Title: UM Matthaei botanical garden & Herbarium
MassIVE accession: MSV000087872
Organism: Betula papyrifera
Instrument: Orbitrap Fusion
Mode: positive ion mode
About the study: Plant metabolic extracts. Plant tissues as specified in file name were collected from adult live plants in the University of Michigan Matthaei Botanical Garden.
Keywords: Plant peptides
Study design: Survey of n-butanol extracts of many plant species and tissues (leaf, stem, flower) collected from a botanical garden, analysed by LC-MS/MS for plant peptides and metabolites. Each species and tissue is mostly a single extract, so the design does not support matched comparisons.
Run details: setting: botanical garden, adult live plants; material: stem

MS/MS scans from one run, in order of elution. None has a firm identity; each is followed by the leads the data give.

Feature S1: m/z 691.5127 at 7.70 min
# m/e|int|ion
165.0546|1|
341.3055|2|C21H41O3+
351.2144|23|C18H32NaO5+
373.2355|2|C21H34NaO4+
374.2408|4|
407.2405|17|C21H36NaO6+
433.2584|1|
434.2620|2|
691.5123|100|precursor
ID: C39H72NaO8+; most likely C39H72O8 as [M+Na]+. No structure assigned. Estimated probability 0.83.

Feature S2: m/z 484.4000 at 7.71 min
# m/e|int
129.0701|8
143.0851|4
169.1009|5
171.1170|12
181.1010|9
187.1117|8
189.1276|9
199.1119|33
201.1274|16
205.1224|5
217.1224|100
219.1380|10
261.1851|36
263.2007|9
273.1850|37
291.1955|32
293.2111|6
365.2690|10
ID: Small ions: 171.1170 C13H15+, 129.0701 C10H9+. Tentative formulas, best first: C28H54NO5+, score 0.48. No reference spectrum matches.

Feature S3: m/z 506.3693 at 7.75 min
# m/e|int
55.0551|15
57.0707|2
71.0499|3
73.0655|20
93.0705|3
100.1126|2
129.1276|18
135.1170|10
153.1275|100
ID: Tentative formulas, best first: C26H52NO8+, score 0.81. If C26H52NO8+: assigned ions: 153.1275 C10H17O+, 135.1170 C10H15+, 129.1276 C8H17O+, 73.0655 C4H9O+, 55.0551 C4H7+. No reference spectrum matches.

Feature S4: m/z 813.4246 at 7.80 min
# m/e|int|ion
83.0497|7|C5H7O+
337.1259|7|C15H22NaO7+
355.1367|17|C15H24NaO8+
397.1469|20|C17H26NaO9+
457.1680|37|C19H30NaO11+
485.1631|16|C20H30NaO12+
555.2390|4|
579.3145|4|
611.2963|4|
619.3116|7|C31H48NaO11+
625.3181|8|C30H50NaO12+
639.3349|40|
655.3074|5|
679.3299|24|C33H52NaO13+
739.3509|100|C35H56NaO15+ (C4H10O lost)
753.3992|4|
795.4142|5|C39H64NaO15+ (H2O lost)
813.4149|45|
ID: Tentative composition C39H66NaO16+. Estimated probability 0.57.

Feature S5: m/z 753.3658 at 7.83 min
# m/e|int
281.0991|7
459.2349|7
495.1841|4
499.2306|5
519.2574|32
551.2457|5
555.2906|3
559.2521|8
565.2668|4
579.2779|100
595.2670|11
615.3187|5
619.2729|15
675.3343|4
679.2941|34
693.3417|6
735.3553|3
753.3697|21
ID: Formula: undetermined. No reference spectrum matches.

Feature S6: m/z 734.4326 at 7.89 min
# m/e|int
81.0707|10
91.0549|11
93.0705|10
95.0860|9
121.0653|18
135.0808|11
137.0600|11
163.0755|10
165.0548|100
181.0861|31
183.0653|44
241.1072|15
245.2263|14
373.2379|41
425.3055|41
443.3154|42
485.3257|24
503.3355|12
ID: Small ions: 135.0808 C9H11O+, 121.0653 C8H9O+, 95.0860 C7H11+, 93.0705 C7H9+, 91.0549 C7H7+, 81.0707 C6H9+. Formula: undetermined. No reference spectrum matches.

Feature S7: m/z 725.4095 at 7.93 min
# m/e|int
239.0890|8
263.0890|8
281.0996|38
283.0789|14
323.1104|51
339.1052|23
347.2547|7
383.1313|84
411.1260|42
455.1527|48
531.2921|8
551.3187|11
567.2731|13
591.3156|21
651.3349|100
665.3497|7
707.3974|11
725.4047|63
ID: Precursor loses H2O to 707.3974. Formula: undetermined. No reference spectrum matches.

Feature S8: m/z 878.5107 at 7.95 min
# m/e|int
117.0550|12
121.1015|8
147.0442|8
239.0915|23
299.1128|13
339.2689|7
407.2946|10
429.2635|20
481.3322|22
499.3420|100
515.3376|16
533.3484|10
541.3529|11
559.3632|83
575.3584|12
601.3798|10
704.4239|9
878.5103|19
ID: Small ions: 121.1015 C9H13+, 117.0550 C5H9O3+. Formula: undetermined. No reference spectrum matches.

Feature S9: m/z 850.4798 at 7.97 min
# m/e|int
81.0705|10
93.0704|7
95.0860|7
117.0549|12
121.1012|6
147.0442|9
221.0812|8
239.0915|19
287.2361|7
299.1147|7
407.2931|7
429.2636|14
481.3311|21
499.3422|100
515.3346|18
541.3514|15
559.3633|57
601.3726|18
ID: Small ions: 121.1012 C9H13+, 117.0549 C5H9O3+, 95.0860 C7H11+, 93.0704 C7H9+, 81.0705 C6H9+. Formula: undetermined. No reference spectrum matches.

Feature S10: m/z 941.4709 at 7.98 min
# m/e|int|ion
441.1732|9|C19H30NaO10+
647.3425|9|
669.2757|8|
683.2881|12|
687.3351|6|C35H52NaO12+
693.3465|7|
707.3614|27|
723.3416|6|
739.3511|11|
747.3568|12|C37H56NaO14+
753.3669|22|
767.3830|100|
769.3347|9|
783.3599|18|C33H60NaO19+
807.3779|23|C39H60NaO16+
867.3978|53|C41H64NaO18+ (C4H10O lost)
881.4479|9|C43H70NaO17+ (C2H4O2 lost)
941.4711|62|precursor
ID: Tentative composition C45H74NaO19+. Estimated probability 0.55.

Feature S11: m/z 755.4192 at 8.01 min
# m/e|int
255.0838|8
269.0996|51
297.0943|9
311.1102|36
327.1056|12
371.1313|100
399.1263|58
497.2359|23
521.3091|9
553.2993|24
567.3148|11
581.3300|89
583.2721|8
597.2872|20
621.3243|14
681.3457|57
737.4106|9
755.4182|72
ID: Tentative formulas, best first: C37H64NaO14+, score 0.51. If right, neutral C37H64O14, [M+Na]+. If C37H64NaO14+: main product ions: 737.4106 C37H62NaO13+, 681.3457 C33H54NaO13+, 621.3243 C31H50NaO11+, 597.2872 C28H46NaO12+, 583.2721 C27H44NaO12+, 497.2359 C23H38NaO10+, 399.1263 C16H24NaO10+, 371.1313 C15H24NaO9+, 327.1056 C13H20NaO8+, 311.1102 C13H20NaO7+, 297.0943 C12H18NaO7+, 269.0996 C11H18NaO6+, 255.0838 C10H16NaO6+. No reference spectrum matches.

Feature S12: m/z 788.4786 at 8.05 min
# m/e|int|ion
95.0864|2|
121.0653|2|
135.1175|2|
165.0547|17|C9H9O3+
183.0653|13|C9H11O4+
243.0866|3|
245.2268|4|C18H29+
287.2377|4|
407.2950|5|C28H39O2+
425.3053|100|C28H41O3+
485.3264|79|
545.3486|4|
ID: Tentative composition C40H70NO14+. Estimated probability 0.58.

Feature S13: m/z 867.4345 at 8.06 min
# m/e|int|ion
367.1364|8|C16H24NaO8+
573.3037|10|
595.2365|8|
609.2527|14|
619.3091|5|
633.3252|29|
649.2966|6|
651.2991|5|
665.3130|7|C32H50NaO13+
673.3207|8|C34H50NaO12+
679.3310|13|
693.3458|100|
695.2928|7|C32H48NaO15+
709.3257|16|
733.3416|13|C36H54NaO14+
793.3619|26|C38H58NaO16+ (C4H10O lost)
807.4111|6|C40H64NaO15+ (C2H4O2 lost)
867.4363|36|precursor
ID: Tentative composition C42H68NaO17+. Estimated probability 0.65.

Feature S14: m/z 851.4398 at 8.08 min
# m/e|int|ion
69.0454|3|
447.3237|3|C29H44NaO2+
507.3432|5|C31H48NaO4+
533.3219|3|C32H46NaO5+
551.3337|8|C32H48NaO6+
567.3669|8|
593.3431|8|C34H50NaO7+
611.3553|19|C34H52NaO8+
627.3889|8|
653.3660|13|C36H54NaO9+
671.3772|27|C36H56NaO10+
687.4091|4|
713.3881|13|
731.3979|38|
773.4092|13|
791.4188|47|C40H64NaO14+ (C2H4O2 lost)
833.4294|11|C42H66NaO15+ (H2O lost)
851.4391|100|precursor
ID: C42H68NaO16+; most likely C42H68O16 as [M+Na]+. No structure assigned. Estimated probability 0.85.

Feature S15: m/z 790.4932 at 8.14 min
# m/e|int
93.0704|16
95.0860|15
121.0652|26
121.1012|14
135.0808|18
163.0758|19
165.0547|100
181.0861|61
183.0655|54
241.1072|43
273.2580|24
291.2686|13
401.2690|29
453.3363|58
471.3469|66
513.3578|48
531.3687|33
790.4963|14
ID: Small ions: 135.0808 C9H11O+, 121.1012 C9H13+, 121.0652 C8H9O+, 95.0860 C7H11+, 93.0704 C7H9+. Formula: undetermined. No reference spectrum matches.
